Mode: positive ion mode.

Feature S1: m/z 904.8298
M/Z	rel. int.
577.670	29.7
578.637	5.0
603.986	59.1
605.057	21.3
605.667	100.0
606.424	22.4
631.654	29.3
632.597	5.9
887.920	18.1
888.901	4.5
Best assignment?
Tentative composition C57H110NO6+. tR 28.8 min.

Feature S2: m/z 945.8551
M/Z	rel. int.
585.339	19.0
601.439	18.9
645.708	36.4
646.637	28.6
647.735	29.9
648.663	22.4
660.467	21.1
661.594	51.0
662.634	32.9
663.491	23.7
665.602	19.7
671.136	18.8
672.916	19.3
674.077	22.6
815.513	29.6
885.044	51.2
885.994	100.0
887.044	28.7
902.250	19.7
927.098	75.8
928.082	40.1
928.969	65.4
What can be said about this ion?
Tentative composition C59H113N2O6+. This ion alone may not settle the call. tR 28.8 min.

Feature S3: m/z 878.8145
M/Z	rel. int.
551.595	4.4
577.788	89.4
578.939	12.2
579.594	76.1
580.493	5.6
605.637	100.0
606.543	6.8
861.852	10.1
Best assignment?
Main product ions: 606.543 C38H72NO4+, 580.493 C35H66NO5+. Tentative composition C55H108NO6+. tR 28.8 min.

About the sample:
Organism: Homo sapiens
Mass spectrometer: LTQ Velos ETD
Preparation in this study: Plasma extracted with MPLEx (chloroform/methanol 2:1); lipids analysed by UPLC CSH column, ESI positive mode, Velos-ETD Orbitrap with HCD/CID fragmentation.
Material: blood plasma
Method: LC-MS/MS lipidomics, positive mode
Title: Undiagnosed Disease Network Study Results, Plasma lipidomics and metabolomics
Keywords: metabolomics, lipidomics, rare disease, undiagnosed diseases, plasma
